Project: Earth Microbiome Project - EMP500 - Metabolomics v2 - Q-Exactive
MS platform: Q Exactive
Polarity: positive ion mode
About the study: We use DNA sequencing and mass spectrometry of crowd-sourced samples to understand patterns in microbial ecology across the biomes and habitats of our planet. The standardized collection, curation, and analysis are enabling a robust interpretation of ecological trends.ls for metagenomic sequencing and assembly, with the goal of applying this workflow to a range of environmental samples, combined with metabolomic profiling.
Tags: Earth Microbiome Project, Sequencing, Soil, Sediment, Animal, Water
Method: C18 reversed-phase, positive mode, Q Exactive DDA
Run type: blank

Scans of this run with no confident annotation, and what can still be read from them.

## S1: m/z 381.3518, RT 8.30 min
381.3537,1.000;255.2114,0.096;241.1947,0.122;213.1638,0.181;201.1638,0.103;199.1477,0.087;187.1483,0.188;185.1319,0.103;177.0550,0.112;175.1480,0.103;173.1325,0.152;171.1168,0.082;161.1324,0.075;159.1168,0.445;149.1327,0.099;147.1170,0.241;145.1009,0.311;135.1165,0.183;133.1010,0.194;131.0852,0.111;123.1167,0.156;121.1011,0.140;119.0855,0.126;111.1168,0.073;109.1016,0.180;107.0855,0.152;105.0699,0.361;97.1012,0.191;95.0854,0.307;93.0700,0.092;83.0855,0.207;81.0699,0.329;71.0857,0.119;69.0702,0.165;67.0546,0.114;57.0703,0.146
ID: Formula candidates: C28H45+ (100% of fragment height). If C28H45+: assigned ions: 255.2114 C19H27+, 241.1947 C18H25+, 213.1638 C16H21+, 201.1638 C15H21+, 199.1477 C15H19+, 187.1483 C14H19+, 185.1319 C14H17+, 175.1480 C13H19+, 173.1325 C13H17+, 171.1168 C13H15+, 161.1324 C12H17+, 159.1168 C12H15+, 149.1327 C11H17+, 147.1170 C11H15+, 145.1009 C11H13+, 135.1165 C10H15+, 133.1010 C10H13+, 131.0852 C10H11+, 123.1167 C9H15+, 121.1011 C9H13+, 119.0855 C9H11+, 111.1168 C8H15+, 109.1016 C8H13+, 107.0855 C8H11+, 105.0699 C8H9+, 97.1012 C7H13+, 95.0854 C7H11+, 93.0700 C7H9+, 83.0855 C6H11+, 81.0699 C6H9+, 71.0857 C5H11+, 69.0702 C5H9+, 67.0546 C5H7+, 57.0703 C4H9+.

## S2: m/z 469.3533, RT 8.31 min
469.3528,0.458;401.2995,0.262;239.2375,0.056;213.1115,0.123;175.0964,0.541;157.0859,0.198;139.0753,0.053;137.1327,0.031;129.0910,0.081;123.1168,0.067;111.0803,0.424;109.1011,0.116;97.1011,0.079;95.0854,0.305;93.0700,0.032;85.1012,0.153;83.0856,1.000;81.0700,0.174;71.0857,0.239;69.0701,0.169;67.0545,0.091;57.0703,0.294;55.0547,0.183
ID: Ion formula probably C27H49O6+. Estimated probability 0.88.
Peak formulas, by exact mass: 469.3528 C27H49O6+ (precursor); 239.2375 C16H31O+; 213.1115 C11H17O4+; 175.0964 C8H15O4+; 157.0859 C8H13O3+; 139.0753 C8H11O2+; 129.0910 C7H13O2+; 123.1168 C9H15+; 111.0803 C7H11O+; 109.1011 C8H13+; 97.1011 C7H13+; 95.0854 C7H11+; 85.1012 C6H13+; 83.0856 C6H11+; 81.0700 C6H9+; 71.0857 C5H11+; 69.0701 C5H9+; 67.0545 C5H7+; 57.0703 C4H9+; 55.0547 C4H7+

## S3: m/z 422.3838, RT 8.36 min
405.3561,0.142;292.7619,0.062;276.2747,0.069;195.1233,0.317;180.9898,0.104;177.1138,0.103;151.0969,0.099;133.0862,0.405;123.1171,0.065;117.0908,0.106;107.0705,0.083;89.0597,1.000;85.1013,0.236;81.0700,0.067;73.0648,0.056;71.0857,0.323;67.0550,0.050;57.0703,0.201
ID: Tentatively 2-[2-[2-(2-pentadecoxyethoxy)ethoxy]ethoxy]ethanol, CCCCCCCCCCCCCCCOCCOCCOCCOCCO or a related isomer (C23H48O5, [M+NH4]+). Class: Organooxygen compounds. Estimated probability 0.56.
Structure candidates for C23H48O5 [M+NH4]+, most likely first: 2-[2-[2-(2-pentadecoxyethoxy)ethoxy]ethoxy]ethanol, CCCCCCCCCCCCCCCOCCOCCOCCOCCO (0.56); not listed (0.44)
Peak formulas, by exact mass: 405.3561 C23H49O5+ (NH3 lost); 195.1233 C8H19O5+; 151.0969 C6H15O4+; 123.1171 C9H15+; 117.0908 C6H13O2+; 107.0705 C4H11O3+; 85.1013 C6H13+; 81.0700 C6H9+; 73.0648 C4H9O+; 71.0857 C5H11+; 67.0550 C5H7+; 57.0703 C4H9+

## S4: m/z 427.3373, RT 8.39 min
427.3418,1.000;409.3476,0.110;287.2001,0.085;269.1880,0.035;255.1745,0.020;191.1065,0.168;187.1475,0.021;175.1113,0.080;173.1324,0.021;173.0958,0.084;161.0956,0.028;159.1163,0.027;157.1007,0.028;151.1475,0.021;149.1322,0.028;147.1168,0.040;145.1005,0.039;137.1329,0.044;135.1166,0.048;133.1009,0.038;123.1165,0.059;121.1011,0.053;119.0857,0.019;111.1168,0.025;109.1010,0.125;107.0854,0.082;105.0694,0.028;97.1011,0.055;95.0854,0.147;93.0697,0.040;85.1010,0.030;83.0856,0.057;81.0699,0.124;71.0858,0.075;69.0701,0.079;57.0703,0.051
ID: Small ions: 173.1324 C13H17+, 159.1163 C12H15+, 157.1007 C12H13+, 151.1475 C11H19+, 149.1322 C11H17+, 147.1168 C11H15+, 145.1005 C11H13+, 137.1329 C10H17+, 135.1166 C10H15+, 133.1009 C10H13+, 123.1165 C9H15+, 121.1011 C9H13+, 119.0857 C9H11+, 111.1168 C8H15+, 109.1010 C8H13+, 107.0854 C8H11+, 105.0694 C8H9+, 97.1011 C7H13+, 95.0854 C7H11+, 93.0697 C7H9+, 85.1010 C6H13+, 83.0856 C6H11+, 81.0699 C6H9+, 71.0858 C5H11+, 69.0701 C5H9+, 57.0703 C4H9+.

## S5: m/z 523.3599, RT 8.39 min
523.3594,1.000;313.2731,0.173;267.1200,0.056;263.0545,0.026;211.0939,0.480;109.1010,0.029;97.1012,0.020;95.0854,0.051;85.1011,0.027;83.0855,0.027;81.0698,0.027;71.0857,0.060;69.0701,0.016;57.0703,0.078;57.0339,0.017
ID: Ion formula probably C28H52NaO7+.
Peak formulas, by exact mass: 523.3594 C28H52NaO7+ (precursor); 313.2731 C19H37O3+; 267.1200 C12H20NaO5+; 211.0939 C9H16NaO4+; 109.1010 C8H13+; 97.1012 C7H13+; 95.0854 C7H11+; 85.1011 C6H13+; 83.0855 C6H11+; 81.0698 C6H9+; 71.0857 C5H11+; 57.0703 C4H9+

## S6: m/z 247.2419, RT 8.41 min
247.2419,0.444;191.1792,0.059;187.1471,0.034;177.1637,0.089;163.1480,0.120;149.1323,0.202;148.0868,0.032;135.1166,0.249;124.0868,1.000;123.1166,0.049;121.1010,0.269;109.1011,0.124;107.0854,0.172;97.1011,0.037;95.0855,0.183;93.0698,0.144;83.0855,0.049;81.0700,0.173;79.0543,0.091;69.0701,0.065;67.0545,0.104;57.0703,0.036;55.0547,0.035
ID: Composition C18H31+; not identified further. Estimated probability 1.00.
Structure candidates, most likely first: octadeca-7,9,12-trien-6-ol, CCCCCC=CCC=CC=CC(O)CCCCC as [M+H-H2O]+ (0.16); octadeca-9,12,15-trien-8-ol, CCC=CCC=CCC=CC(O)CCCCCCC as [M+H-H2O]+ (0.08); octadeca-3,6,9,12-tetraene, CCC=CCC=CCC=CCC=CCCCCC as [M+H]+ (0.06); not listed (0.70)
Peak formulas, by exact mass: 247.2419 C18H31+ (precursor); 191.1792 C14H23+ (C4H8 lost); 177.1637 C13H21+ (C5H10 lost); 163.1480 C12H19+ (C6H12 lost); 149.1323 C11H17+ (C7H14 lost); 135.1166 C10H15+; 123.1166 C9H15+; 121.1010 C9H13+; 109.1011 C8H13+; 107.0854 C8H11+; 95.0855 C7H11+; 93.0698 C7H9+; 83.0855 C6H11+; 81.0700 C6H9+; 79.0543 C6H7+; 69.0701 C5H9+; 67.0545 C5H7+

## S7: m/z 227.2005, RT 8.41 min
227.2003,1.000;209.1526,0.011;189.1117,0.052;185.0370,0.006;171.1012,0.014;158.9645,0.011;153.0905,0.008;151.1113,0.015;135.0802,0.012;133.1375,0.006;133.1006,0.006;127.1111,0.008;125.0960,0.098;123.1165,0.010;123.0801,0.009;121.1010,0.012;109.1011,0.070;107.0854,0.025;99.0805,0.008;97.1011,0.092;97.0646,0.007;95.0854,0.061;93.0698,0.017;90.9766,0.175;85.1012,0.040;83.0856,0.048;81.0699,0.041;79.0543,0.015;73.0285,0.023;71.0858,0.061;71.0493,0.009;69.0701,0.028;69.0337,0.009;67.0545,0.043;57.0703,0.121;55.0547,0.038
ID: Composition C14H27O2+; not identified further. Estimated probability 1.00.
Peak formulas, by exact mass: 227.2003 C14H27O2+ (precursor); 127.1111 C8H15O+; 125.0960 C8H13O+; 123.1165 C9H15+; 123.0801 C8H11O+; 121.1010 C9H13+; 109.1011 C8H13+; 107.0854 C8H11+; 99.0805 C6H11O+; 97.1011 C7H13+; 95.0854 C7H11+; 93.0698 C7H9+; 85.1012 C6H13+; 83.0856 C6H11+; 81.0699 C6H9+; 79.0543 C6H7+; 73.0285 C3H5O2+; 71.0858 C5H11+; 71.0493 C4H7O+; 69.0701 C5H9+; 69.0337 C4H5O+; 67.0545 C5H7+; 57.0703 C4H9+; 55.0547 C4H7+

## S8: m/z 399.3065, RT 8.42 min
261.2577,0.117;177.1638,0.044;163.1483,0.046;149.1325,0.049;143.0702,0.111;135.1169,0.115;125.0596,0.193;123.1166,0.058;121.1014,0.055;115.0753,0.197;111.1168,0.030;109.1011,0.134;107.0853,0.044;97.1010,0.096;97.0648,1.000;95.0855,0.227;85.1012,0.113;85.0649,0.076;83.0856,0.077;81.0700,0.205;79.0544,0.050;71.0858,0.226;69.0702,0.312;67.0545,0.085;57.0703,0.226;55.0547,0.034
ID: Small ions: 143.0702 C7H11O3+, 135.1169 C10H15+, 125.0596 C7H9O2+, 123.1166 C9H15+, 121.1014 C9H13+, 115.0753 C6H11O2+, 109.1011 C8H13+, 97.1010 C7H13+, 97.0648 C6H9O+, 95.0855 C7H11+, 85.1012 C6H13+, 85.0649 C5H9O+, 83.0856 C6H11+, 81.0700 C6H9+, 79.0544 C6H7+, 71.0858 C5H11+, 69.0702 C5H9+, 67.0545 C5H7+, 57.0703 C4H9+.

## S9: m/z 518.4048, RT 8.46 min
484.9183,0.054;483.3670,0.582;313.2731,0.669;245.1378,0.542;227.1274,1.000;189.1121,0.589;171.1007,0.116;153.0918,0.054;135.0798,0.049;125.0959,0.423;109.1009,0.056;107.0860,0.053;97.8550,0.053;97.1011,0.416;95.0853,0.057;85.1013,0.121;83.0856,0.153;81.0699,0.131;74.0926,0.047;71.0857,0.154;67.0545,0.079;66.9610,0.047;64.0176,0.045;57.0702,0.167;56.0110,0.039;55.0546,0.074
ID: Ion formula probably C28H56NO7+.
Peak formulas, by exact mass: 483.3670 C28H51O6+ (H2O + NH3 lost); 313.2731 C19H37O3+; 245.1378 C12H21O5+; 227.1274 C12H19O4+; 189.1121 C9H17O4+; 171.1007 C9H15O3+; 153.0918 C9H13O2+; 135.0798 C9H11O+; 125.0959 C8H13O+; 109.1009 C8H13+; 107.0860 C8H11+; 97.1011 C7H13+; 95.0853 C7H11+; 85.1013 C6H13+; 83.0856 C6H11+; 81.0699 C6H9+; 71.0857 C5H11+; 67.0545 C5H7+; 57.0702 C4H9+; 55.0546 C4H7+

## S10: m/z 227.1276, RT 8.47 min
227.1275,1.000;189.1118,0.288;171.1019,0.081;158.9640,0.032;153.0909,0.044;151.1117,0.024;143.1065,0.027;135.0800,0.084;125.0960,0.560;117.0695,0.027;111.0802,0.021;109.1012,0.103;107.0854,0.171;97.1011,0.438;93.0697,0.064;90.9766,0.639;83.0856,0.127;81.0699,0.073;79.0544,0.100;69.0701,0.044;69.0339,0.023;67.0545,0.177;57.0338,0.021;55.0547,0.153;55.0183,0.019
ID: Composition C12H19O4+; not identified further. Estimated probability 0.99.
Peak formulas, by exact mass: 227.1275 C12H19O4+ (precursor); 189.1118 C9H17O4+ (C3H2 lost); 171.1019 C9H15O3+ (C3H4O lost); 153.0909 C9H13O2+ (C3H6O2 lost); 143.1065 C8H15O2+ (C4H4O2 lost); 135.0800 C9H11O+ (C3H8O3 lost); 125.0960 C8H13O+; 117.0695 C9H9+; 109.1012 C8H13+; 107.0854 C8H11+; 97.1011 C7H13+; 93.0697 C7H9+; 83.0856 C6H11+; 81.0699 C6H9+; 79.0544 C6H7+; 69.0701 C5H9+; 67.0545 C5H7+; 55.0547 C4H7+

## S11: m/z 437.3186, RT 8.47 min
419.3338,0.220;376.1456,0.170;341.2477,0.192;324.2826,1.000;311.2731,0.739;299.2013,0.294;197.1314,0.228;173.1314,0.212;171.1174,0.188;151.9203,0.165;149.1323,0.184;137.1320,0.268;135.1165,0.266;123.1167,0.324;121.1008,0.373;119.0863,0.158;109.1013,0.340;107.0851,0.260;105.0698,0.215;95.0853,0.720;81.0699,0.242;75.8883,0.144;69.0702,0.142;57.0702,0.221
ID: Small ions: 149.1323 C11H17+, 137.1320 C10H17+, 135.1165 C10H15+, 123.1167 C9H15+, 121.1008 C9H13+, 109.1013 C8H13+, 107.0851 C8H11+, 105.0698 C8H9+, 95.0853 C7H11+, 81.0699 C6H9+, 69.0702 C5H9+, 57.0702 C4H9+.

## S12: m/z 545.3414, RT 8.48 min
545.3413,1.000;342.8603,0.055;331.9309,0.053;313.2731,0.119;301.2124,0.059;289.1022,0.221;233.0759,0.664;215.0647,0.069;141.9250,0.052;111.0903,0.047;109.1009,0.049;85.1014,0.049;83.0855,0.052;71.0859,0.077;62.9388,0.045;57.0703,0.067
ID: Small ions: 109.1009 C8H13+, 85.1014 C6H13+, 83.0855 C6H11+, 71.0859 C5H11+, 57.0703 C4H9+.

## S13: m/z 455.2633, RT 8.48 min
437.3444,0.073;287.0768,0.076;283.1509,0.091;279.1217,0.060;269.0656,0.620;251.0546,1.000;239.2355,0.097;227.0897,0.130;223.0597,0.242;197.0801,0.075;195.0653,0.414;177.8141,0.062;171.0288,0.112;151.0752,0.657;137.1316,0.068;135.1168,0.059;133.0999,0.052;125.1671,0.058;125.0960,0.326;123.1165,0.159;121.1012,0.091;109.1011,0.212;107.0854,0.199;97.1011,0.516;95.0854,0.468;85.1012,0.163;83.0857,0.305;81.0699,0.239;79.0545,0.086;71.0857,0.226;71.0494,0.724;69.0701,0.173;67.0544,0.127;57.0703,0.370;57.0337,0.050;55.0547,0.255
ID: Ion formula probably C24H39O8+. A better scan would help confirm this. Estimated probability 0.72.
Peak formulas, by exact mass: 287.0768 C12H15O8+; 279.1217 C15H19O5+; 269.0656 C12H13O7+; 223.0597 C11H11O5+; 197.0801 C10H13O4+; 195.0653 C10H11O4+; 171.0288 C7H7O5+; 151.0752 C9H11O2+; 137.1316 C10H17+; 135.1168 C10H15+; 125.0960 C8H13O+; 123.1165 C9H15+; 121.1012 C9H13+; 109.1011 C8H13+; 107.0854 C8H11+; 97.1011 C7H13+; 95.0854 C7H11+; 85.1012 C6H13+; 83.0857 C6H11+; 81.0699 C6H9+; 79.0545 C6H7+; 71.0857 C5H11+; 71.0494 C4H7O+; 69.0701 C5H9+; 67.0544 C5H7+; 57.0703 C4H9+; 57.0337 C3H5O+; 55.0547 C4H7+

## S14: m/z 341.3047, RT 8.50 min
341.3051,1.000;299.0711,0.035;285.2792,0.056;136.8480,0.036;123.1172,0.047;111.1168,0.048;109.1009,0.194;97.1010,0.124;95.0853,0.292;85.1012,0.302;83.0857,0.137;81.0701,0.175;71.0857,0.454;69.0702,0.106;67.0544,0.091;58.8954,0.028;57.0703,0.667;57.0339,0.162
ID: A weak lead: MG 18:0, C21H42O4, [M+H-H2O]+. Estimated probability 0.61.
Peak formulas, by exact mass: 341.3051 C21H41O3+ (precursor); 285.2792 C18H37O2+ (C3H4O lost); 123.1172 C9H15+; 111.1168 C8H15+; 109.1009 C8H13+; 97.1010 C7H13+; 95.0853 C7H11+; 85.1012 C6H13+; 83.0857 C6H11+; 81.0701 C6H9+; 71.0857 C5H11+; 69.0702 C5H9+; 67.0544 C5H7+; 57.0703 C4H9+; 57.0339 C3H5O+

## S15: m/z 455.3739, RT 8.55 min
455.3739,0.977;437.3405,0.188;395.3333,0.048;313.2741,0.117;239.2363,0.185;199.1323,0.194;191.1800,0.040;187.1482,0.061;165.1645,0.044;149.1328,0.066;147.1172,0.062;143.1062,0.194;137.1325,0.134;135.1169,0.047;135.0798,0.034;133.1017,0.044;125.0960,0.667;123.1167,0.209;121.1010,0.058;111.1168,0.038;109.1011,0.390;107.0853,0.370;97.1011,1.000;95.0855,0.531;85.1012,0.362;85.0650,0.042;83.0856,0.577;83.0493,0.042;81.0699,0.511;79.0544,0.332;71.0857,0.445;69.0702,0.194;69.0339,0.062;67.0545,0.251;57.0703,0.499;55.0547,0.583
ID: Ion formula probably C27H51O5+. Class: Glycerolipids. Estimated probability 0.88.
Peak formulas, by exact mass: 455.3739 C27H51O5+ (precursor); 313.2741 C19H37O3+; 239.2363 C16H31O+; 199.1323 C11H19O3+; 187.1482 C14H19+; 165.1645 C12H21+; 149.1328 C11H17+; 147.1172 C11H15+; 143.1062 C8H15O2+; 137.1325 C10H17+; 135.1169 C10H15+; 133.1017 C10H13+; 125.0960 C8H13O+; 123.1167 C9H15+; 121.1010 C9H13+; 109.1011 C8H13+; 107.0853 C8H11+; 97.1011 C7H13+; 95.0855 C7H11+; 85.1012 C6H13+; 85.0650 C5H9O+; 83.0856 C6H11+; 83.0493 C5H7O+; 81.0699 C6H9+; 79.0544 C6H7+; 71.0857 C5H11+; 69.0702 C5H9+; 69.0339 C4H5O+; 67.0545 C5H7+; 57.0703 C4H9+; 55.0547 C4H7+

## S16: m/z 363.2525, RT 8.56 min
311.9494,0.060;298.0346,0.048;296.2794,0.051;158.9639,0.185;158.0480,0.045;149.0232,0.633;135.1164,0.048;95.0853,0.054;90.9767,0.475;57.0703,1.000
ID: Tentatively Diheptyl phthalate, CCCCCCCOC(=O)c1ccccc1C(=O)OCCCCCCC or a related isomer (C22H34O4, [M+H]+). Class: Benzene and substituted derivatives. Estimated probability 0.62.
Structure candidates for C22H34O4 [M+H]+, most likely first: Diisoheptyl phthalate, CC(C)CCCCOC(=O)c1ccccc1C(=O)OCCCCC(C)C (0.30); Diheptyl phthalate, CCCCCCCOC(=O)c1ccccc1C(=O)OCCCCCCC (0.13); bis(4,4-dimethylpentyl) benzene-1,2-dicarboxylate, CC(C)(C)CCCOC(=O)c1ccccc1C(=O)OCCCC(C)(C)C (0.08); bis(2-ethylpentyl) benzene-1,2-dicarboxylate, CCCC(CC)COC(=O)c1ccccc1C(=O)OCC(CC)CCC (0.05); bis(4-methylhexyl) benzene-1,2-dicarboxylate, CCC(C)CCCOC(=O)c1ccccc1C(=O)OCCCC(C)CC (0.05); not listed (0.39)
Peak formulas, by exact mass: 149.0232 C8H5O3+; 135.1164 C10H15+; 95.0853 C7H11+; 57.0703 C4H9+
